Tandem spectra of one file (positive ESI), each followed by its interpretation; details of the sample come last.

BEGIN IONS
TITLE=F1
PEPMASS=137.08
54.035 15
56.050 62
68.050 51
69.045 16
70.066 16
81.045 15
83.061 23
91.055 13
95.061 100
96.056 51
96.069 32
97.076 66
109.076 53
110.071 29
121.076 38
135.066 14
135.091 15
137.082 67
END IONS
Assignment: By mass alone: 83.061 C4H7N2+, 70.066 C4H8N+, 69.045 C3H5N2+, 68.050 C4H6N+, 56.050 C3H6N+. Possible markers: 70.066 (proline immonium). Elutes at 1190 s.

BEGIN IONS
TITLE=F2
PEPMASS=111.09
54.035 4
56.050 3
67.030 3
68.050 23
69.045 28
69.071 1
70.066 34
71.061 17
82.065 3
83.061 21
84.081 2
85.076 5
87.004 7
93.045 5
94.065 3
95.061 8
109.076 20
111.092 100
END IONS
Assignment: By mass alone: 109.076 C6H9N2+, 95.061 C5H7N2+. Elutes at 1194 s.

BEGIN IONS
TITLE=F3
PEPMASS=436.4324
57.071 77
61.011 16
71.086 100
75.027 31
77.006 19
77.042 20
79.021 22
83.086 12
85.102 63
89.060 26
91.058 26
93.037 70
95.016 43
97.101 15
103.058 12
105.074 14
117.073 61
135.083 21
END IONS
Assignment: By mass alone: 97.101 C7H13+, 89.060 C4H9O2+, 85.102 C6H13+, 83.086 C6H11+, 71.086 C5H11+, 57.071 C4H9+. Possible markers: 89.060 (polyethylene glycol unit). Elutes at 1188 s.

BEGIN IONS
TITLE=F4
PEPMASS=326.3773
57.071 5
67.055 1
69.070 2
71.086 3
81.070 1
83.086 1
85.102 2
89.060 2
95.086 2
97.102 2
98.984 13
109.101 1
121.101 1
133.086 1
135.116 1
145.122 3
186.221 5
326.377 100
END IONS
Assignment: By mass alone: 109.101 C8H13+, 97.102 C7H13+, 95.086 C7H11+, 89.060 C4H9O2+, 85.102 C6H13+, 83.086 C6H11+, 81.070 C6H9+, 71.086 C5H11+, 69.070 C5H9+, 67.055 C5H7+, 57.071 C4H9+. Elutes at 1193 s.

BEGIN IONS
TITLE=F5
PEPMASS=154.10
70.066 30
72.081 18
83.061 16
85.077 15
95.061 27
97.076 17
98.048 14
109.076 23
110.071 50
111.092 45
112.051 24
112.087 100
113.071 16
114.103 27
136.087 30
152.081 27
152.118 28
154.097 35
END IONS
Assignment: By mass alone: 72.081 C4H10N+, 70.066 C4H8N+. Possible markers: 70.066 (proline immonium). Elutes at 1196 s.

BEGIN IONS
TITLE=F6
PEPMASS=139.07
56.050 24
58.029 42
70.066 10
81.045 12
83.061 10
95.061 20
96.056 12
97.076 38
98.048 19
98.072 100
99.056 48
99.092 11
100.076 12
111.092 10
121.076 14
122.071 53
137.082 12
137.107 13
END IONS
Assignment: Unassigned. Elutes at 1189 s.

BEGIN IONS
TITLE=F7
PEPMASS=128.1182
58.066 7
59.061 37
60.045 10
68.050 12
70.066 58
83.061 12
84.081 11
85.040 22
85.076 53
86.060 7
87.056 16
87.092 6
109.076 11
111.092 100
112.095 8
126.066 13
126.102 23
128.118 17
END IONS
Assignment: By mass alone: 126.102 C6H12N3+, 111.092 C6H11N2+, 87.092 C4H11N2+, 85.076 C4H9N2+, 84.081 C5H10N+, 83.061 C4H7N2+, 70.066 C4H8N+, 68.050 C4H6N+, 59.061 C2H7N2+, 58.066 C3H8N+. Possible markers: 70.066 (proline immonium). Elutes at 1195 s.

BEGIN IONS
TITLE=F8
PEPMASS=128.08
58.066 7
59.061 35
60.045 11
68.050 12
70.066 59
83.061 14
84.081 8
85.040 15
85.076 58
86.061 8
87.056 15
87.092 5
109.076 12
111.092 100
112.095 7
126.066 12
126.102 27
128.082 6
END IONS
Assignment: By mass alone: 126.066 C5H8N3O+, 60.045 C2H6NO+, 59.061 C2H7N2+. Elutes at 1194 s.

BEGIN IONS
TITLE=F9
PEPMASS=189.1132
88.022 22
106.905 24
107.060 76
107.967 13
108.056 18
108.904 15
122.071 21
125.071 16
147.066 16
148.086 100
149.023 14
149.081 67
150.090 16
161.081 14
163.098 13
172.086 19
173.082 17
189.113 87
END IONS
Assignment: By mass alone: 173.082 C8H13O4+, 161.081 C7H13O4+, 149.081 C6H13O4+, 122.071 C6H8N3+, 108.056 C5H6N3+, 107.060 C6H7N2+. Elutes at 1196 s.

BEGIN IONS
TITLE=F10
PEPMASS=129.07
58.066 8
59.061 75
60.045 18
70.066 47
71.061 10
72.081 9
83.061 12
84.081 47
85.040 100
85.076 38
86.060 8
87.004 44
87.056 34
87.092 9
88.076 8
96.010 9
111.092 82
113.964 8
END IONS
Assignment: Not annotated. Elutes at 1189 s.

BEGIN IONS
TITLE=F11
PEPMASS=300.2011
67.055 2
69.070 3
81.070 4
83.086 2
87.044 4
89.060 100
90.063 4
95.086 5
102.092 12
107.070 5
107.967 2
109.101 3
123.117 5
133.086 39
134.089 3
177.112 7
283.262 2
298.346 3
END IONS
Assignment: By mass alone: 102.092 C5H12NO+, 95.086 C7H11+, 89.060 C4H9O2+. Possible markers: 89.060 (polyethylene glycol unit). Elutes at 1196 s.

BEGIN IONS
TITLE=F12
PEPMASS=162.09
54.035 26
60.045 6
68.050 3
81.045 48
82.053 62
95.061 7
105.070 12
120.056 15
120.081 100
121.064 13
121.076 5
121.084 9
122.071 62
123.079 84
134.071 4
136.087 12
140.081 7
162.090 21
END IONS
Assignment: By mass alone: 122.071 C6H8N3+, 120.081 C8H10N+, 120.056 C6H6N3+, 105.070 C8H9+, 95.061 C5H7N2+, 60.045 C2H6NO+. Possible markers: 120.081 (phenylalanine immonium). Elutes at 1193 s.

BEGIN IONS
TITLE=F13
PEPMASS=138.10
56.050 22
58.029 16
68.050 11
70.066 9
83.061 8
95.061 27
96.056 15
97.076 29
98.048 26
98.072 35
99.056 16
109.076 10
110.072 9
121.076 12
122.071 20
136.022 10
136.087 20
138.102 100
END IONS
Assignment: By mass alone: 70.066 C4H8N+. Possible markers: 70.066 (proline immonium). Elutes at 1197 s.

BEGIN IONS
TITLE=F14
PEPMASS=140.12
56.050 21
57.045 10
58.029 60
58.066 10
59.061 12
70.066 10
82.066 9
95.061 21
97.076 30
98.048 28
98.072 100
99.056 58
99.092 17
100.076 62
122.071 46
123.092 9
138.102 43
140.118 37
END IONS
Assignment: By mass alone: 123.092 C7H11N2+, 99.092 C5H11N2+, 98.072 C4H8N3+, 97.076 C5H9N2+, 95.061 C5H7N2+, 82.066 C5H8N+, 70.066 C4H8N+, 59.061 C2H7N2+, 58.066 C3H8N+, 57.045 C2H5N2+, 56.050 C3H6N+. Elutes at 1189 s.

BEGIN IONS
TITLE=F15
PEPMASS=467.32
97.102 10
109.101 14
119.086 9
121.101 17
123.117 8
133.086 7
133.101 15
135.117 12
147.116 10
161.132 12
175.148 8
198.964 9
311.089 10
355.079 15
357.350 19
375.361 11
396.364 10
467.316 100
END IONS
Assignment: By mass alone: 123.117 C9H15+, 121.101 C9H13+, 119.086 C9H11+, 109.101 C8H13+, 97.102 C7H13+. Elutes at 1196 s.

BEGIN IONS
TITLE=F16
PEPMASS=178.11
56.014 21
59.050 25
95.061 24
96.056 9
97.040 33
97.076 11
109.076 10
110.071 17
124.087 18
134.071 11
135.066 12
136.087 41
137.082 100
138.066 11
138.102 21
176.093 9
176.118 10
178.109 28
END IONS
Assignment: By mass alone: 134.071 C7H8N3+, 124.087 C6H10N3+, 110.071 C5H8N3+, 109.076 C6H9N2+, 97.076 C5H9N2+, 96.056 C4H6N3+, 95.061 C5H7N2+, 59.050 C3H7O+. Possible markers: 110.071 (histidine immonium). Elutes at 1195 s.

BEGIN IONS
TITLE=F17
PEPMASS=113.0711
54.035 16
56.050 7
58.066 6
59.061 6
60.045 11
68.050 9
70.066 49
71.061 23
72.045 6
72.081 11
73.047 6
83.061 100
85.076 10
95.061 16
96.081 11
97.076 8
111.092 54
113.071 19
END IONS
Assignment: By mass alone: 97.076 C5H9N2+, 95.061 C5H7N2+, 85.076 C4H9N2+, 83.061 C4H7N2+, 72.045 C3H6NO+, 71.061 C3H7N2+, 70.066 C4H8N+, 68.050 C4H6N+, 60.045 C2H6NO+, 59.061 C2H7N2+, 58.066 C3H8N+. Possible markers: 70.066 (proline immonium). Elutes at 1194 s.

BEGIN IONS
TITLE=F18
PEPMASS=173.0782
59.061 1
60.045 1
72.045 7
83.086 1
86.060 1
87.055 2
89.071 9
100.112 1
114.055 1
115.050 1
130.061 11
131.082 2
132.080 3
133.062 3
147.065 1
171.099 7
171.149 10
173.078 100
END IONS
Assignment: By mass alone: 131.082 C5H11N2O2+, 114.055 C5H8NO2+. Elutes at 1195 s.

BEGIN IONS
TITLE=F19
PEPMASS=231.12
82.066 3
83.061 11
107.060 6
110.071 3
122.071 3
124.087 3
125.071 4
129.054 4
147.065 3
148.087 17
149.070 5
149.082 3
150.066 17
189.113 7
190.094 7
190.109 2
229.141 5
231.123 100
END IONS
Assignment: By mass alone: 149.082 C6H13O4+, 125.071 C6H9N2O+, 124.087 C6H10N3+, 122.071 C6H8N3+, 110.071 C5H8N3+, 107.060 C6H7N2+. Elutes at 1195 s.

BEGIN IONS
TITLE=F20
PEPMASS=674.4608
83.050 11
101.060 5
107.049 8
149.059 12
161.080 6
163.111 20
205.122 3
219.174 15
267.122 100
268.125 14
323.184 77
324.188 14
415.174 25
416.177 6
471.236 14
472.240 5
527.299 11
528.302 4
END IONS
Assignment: By mass alone: 107.049 C7H7O+, 101.060 C5H9O2+, 83.050 C5H7O+. Elutes at 1196 s.

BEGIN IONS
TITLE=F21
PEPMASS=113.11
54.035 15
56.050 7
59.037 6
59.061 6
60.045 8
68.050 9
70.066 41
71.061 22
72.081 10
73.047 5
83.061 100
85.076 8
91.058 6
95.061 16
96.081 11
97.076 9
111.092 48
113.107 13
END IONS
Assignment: By mass alone: 56.050 C3H6N+. Elutes at 1190 s.

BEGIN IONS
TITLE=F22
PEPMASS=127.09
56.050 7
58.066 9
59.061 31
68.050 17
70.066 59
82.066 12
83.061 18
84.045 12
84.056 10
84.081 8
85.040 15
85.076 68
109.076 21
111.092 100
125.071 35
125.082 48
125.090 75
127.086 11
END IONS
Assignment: Unknown. Elutes at 1195 s.

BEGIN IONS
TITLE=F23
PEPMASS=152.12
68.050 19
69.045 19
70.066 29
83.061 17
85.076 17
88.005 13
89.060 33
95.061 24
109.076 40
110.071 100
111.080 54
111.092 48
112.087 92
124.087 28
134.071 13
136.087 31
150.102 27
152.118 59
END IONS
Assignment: By mass alone: 136.087 C7H10N3+, 124.087 C6H10N3+, 112.087 C5H10N3+, 111.092 C6H11N2+, 110.071 C5H8N3+, 109.076 C6H9N2+, 95.061 C5H7N2+, 85.076 C4H9N2+, 83.061 C4H7N2+, 70.066 C4H8N+, 69.045 C3H5N2+, 68.050 C4H6N+. Possible markers: 110.071 (histidine immonium), 70.066 (proline immonium). Elutes at 1193 s.

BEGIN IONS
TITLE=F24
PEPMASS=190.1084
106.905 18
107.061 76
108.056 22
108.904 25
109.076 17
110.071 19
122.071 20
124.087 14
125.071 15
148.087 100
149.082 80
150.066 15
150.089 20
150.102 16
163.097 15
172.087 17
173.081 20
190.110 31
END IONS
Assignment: By mass alone: 173.081 C8H13O4+, 149.082 C6H13O4+, 125.071 C6H9N2O+, 122.071 C6H8N3+, 110.071 C5H8N3+, 109.076 C6H9N2+, 108.056 C5H6N3+, 107.061 C6H7N2+. Possible markers: 110.071 (histidine immonium). Elutes at 1194 s.

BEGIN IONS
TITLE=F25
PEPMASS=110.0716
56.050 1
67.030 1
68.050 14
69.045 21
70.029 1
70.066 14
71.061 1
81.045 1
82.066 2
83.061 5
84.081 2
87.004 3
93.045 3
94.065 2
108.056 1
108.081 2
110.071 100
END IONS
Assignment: By mass alone: 108.056 C5H6N3+, 93.045 C5H5N2+, 83.061 C4H7N2+, 82.066 C5H8N+, 69.045 C3H5N2+, 68.050 C4H6N+, 67.030 C3H3N2+, 56.050 C3H6N+. Elutes at 1195 s.

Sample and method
Species: Nostoc punctiforme
Instrument: Q Exactive
Preparation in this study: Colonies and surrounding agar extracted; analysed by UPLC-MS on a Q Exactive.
Sample metadata: medium: BG11 agar (with nitrogen); strain: ATCC 29133 (PCC 73102); extract: colony and surrounding agar; genotype: wild type
Study: Nostoc punctiforme ATCC 29133
